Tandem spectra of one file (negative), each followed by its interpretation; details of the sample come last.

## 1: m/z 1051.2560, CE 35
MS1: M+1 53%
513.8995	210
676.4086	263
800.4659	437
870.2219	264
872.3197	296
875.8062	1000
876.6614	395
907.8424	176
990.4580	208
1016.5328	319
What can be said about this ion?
Tentative composition C46H51O28-. A better scan would help confirm this. Much of the strong signal is not assigned to this ion. RT = 38.8 min

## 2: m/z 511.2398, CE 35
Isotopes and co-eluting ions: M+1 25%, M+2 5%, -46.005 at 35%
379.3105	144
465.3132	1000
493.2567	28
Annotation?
Ion formula C22H39O13-; adduct and structure open. A better scan would help confirm this. Much of the strong signal is not assigned to this ion. RT = 38.9 min

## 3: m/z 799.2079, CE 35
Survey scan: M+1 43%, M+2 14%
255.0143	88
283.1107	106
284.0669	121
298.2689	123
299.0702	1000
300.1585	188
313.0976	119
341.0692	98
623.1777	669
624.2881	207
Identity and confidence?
[M-H]- of C38H40O19; a weak lead is isoscoparin 2''-[6-(E)-feruloylglucoside], COc1cc(C=CC(=O)OCC2OC(OC3C(c4c(O)cc5oc(-c6ccc(O)c(OC)c6)cc(=O)c5c4O)OC(CO)C(O)C3O)C(O)C(O)C2O)ccc1O or something close to it. A better scan would help confirm this. RT = 39.1 min.
Ranked candidates for C38H40O19 [M-H]-: isoscoparin 2''-[6-(E)-feruloylglucoside], COc1cc(C=CC(=O)OCC2OC(OC3C(c4c(O)cc5oc(-c6ccc(O)c(OC)c6)cc(=O)c5c4O)OC(CO)C(O)C3O)C(O)C(O)C2O)ccc1O 9%; COc1cc(C=CC(=O)OCC2OC(Oc3c(-c4ccc(O)c(OC)c4)oc4cc(O)cc(O)c4c3=O)C(OC3OC(C)C(O)C(O)C3O)C(O)C2O)ccc1O 8%; CCC1OC(Oc2c(-c3ccc(O)c(O)c3)oc3cc(O)cc(O)c3c2=O)C(OC2OC(COC(=O)C=Cc3ccc(O)c(OC)c3)C(O)C(O)C2O)C(O)C1O 6%; COc1cc(C=CC(=O)OCC2OC(OC3C(Oc4c(-c5ccc(O)c(O)c5)oc5cc(C)cc(O)c5c4=O)OC(CO)C(O)C3O)C(O)C(O)C2O)ccc1O 4%; Isorhamnetin 3-(3'''-ferulylrobinobioside), COc1cc(C=CC(=O)OC2C(O)C(C)OC(OCC3OC(Oc4c(-c5ccc(O)c(OC)c5)oc5cc(O)cc(O)c5c4=O)C(O)C(O)C3O)C2O)ccc1O 3%; other 70%
Peak assignments: 255.0143 = C10H7O8-; 299.0702 = C20H11O3-; 300.1585 = C15H24O6-•; 623.1777 = C32H31O13-

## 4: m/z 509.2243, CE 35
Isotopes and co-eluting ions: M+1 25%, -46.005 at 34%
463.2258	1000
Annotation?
Tentative composition C22H37O13-. A better scan would help confirm this. RT = 39.1 min

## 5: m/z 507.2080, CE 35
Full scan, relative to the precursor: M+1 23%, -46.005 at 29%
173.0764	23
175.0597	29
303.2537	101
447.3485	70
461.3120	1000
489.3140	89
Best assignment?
Tentative composition C22H35O13-. A better scan would help confirm this. Much of the strong signal is not assigned to this ion. RT = 39.1 min

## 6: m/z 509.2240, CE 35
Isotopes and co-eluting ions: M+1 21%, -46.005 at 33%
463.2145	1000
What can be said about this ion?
Tentative composition C22H37O13-. A better scan would help confirm this. RT = 39.1 min

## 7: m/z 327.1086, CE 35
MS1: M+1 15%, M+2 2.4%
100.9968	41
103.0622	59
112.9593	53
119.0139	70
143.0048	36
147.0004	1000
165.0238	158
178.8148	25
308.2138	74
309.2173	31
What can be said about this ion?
Tentative composition C15H19O8-. A better scan would help confirm this. Much of the strong signal is not assigned to this ion. RT = 39.3 min

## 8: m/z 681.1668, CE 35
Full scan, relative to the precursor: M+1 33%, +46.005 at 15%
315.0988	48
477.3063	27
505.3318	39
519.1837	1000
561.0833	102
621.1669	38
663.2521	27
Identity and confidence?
Tentative composition C30H33O18-. A better scan would help confirm this. RT = 39.3 min

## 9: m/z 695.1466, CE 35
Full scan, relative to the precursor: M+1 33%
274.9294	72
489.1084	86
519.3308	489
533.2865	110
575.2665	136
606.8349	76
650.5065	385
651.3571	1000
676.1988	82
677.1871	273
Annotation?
Tentative composition C30H31O19-. Much of the strong signal is not assigned to this ion. RT = 39.4 min

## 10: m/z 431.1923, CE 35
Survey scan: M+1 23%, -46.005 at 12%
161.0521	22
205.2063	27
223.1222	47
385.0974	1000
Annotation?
Tentative composition C20H31O10-. A better scan would help confirm this. Much of the strong signal is not assigned to this ion. RT = 39.6 min

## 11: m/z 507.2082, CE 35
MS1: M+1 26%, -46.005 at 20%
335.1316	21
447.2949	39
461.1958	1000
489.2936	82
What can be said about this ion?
Tentative composition C22H35O13-. Another ion of the same compound would help confirm this. RT = 39.7 min

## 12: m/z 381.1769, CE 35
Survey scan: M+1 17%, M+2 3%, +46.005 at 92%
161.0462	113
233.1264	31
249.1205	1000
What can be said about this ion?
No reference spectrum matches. Ranked ion formulas (unconfirmed): C17H25N4O6- 0.11. RT = 39.7 min

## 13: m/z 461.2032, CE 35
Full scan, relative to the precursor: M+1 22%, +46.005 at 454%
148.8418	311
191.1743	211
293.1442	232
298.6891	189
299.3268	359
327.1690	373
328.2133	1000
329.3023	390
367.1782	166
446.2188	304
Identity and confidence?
Tentative composition C21H33O11-. A better scan would help confirm this. Much of the strong signal is not assigned to this ion. RT = 39.8 min

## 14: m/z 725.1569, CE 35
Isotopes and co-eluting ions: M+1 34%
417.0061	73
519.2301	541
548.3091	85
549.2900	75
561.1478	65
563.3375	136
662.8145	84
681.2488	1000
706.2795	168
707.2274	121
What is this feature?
Tentative composition C31H33O20-. A better scan would help confirm this. Much of the strong signal is not assigned to this ion. RT = 39.8 min

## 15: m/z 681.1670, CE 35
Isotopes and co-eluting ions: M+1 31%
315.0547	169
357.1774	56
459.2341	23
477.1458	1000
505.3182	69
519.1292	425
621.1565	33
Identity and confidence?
Tentative composition C30H33O18-. RT = 39.9 min

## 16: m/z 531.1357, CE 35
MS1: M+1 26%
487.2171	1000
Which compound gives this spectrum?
Tentative composition C22H27O15-. A better scan would help confirm this. Much of the strong signal is not assigned to this ion. RT = 39.9 min

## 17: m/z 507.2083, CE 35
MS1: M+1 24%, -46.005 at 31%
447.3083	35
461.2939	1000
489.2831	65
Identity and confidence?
Tentative composition C22H35O13-. Another ion of the same compound would help confirm this. Much of the strong signal is not assigned to this ion. RT = 40.1 min

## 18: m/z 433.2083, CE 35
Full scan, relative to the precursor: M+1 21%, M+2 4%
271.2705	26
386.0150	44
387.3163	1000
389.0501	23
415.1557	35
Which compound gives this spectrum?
Tentative composition C20H33O10-. A better scan would help confirm this. Much of the strong signal is not assigned to this ion. RT = 40.2 min

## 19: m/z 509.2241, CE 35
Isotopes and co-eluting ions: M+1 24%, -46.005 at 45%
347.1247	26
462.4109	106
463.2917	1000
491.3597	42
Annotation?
Tentative composition C22H37O13-. Another ion of the same compound would help confirm this. Much of the strong signal is not assigned to this ion. RT = 40.2 min

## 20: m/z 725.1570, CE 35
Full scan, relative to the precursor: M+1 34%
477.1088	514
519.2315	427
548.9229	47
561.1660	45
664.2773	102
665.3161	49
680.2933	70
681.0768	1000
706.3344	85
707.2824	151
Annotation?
Tentative composition C31H33O20-. Much of the strong signal is not assigned to this ion. RT = 40.2 min

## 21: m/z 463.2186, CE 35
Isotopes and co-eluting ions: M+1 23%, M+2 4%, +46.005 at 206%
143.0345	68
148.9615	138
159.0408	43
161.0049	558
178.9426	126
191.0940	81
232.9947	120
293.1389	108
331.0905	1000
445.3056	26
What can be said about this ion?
Tentative composition C21H35O11-. Another ion of the same compound would help confirm this. Much of the strong signal is not assigned to this ion. RT = 40.3 min

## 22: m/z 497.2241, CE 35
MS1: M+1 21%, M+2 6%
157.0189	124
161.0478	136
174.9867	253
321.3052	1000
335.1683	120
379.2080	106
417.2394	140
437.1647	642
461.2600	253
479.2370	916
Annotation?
Tentative composition C21H37O13-. A better scan would help confirm this. Much of the strong signal is not assigned to this ion. RT = 40.6 min

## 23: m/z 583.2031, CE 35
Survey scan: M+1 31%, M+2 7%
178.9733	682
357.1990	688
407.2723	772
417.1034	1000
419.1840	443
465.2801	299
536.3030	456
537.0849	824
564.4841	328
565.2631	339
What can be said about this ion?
Tentative composition C27H35O14-. A better scan would help confirm this. Much of the strong signal is not assigned to this ion. RT = 40.6 min

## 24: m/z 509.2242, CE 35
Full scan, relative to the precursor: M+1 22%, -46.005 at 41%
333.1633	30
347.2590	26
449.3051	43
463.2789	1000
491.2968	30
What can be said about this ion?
Tentative composition C22H37O13-. A better scan would help confirm this. Much of the strong signal is not assigned to this ion. RT = 40.7 min

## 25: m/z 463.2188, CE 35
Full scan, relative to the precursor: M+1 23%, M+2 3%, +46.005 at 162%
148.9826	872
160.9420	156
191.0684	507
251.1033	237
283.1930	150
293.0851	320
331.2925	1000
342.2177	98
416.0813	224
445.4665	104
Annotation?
Tentative composition C21H35O11-. A better scan would help confirm this. Much of the strong signal is not assigned to this ion. RT = 40.8 min

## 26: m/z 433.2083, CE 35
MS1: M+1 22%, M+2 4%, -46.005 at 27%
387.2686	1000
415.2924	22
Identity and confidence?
Ion formula C20H33O10-; adduct and structure open. A better scan would help confirm this. Much of the strong signal is not assigned to this ion. RT = 40.8 min

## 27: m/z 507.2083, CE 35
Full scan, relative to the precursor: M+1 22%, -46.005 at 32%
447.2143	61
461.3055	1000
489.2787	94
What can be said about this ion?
Tentative composition C22H35O13-. Another ion of the same compound would help confirm this. Much of the strong signal is not assigned to this ion. RT = 41.0 min

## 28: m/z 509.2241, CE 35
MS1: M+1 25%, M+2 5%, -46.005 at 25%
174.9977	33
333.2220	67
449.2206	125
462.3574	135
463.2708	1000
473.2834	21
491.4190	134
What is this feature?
Tentative composition C22H37O13-. A better scan would help confirm this. Much of the strong signal is not assigned to this ion. RT = 41.2 min

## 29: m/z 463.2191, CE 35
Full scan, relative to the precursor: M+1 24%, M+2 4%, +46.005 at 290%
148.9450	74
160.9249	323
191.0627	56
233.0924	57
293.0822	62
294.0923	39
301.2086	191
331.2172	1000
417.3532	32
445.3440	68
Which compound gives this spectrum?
Tentative composition C21H35O11-. A better scan would help confirm this. Much of the strong signal is not assigned to this ion. RT = 41.2 min

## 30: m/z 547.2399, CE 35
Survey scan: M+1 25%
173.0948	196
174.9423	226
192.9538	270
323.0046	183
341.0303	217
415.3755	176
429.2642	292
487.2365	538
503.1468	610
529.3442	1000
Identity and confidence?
Tentative composition C25H39O13-. A better scan would help confirm this. Much of the strong signal is not assigned to this ion. RT = 41.4 min

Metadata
Listed for the study as a whole: Petroselinum crispum, blank sample
Instrument: LTQ-FT (Thermo Fisher Scientific)
Sample: organism: Petroselinum crispum; treatment: greenhouse grown, 15N labeled; tissue: shoot; cultivar: Paramount
Title: LC-MS analysis of parsley
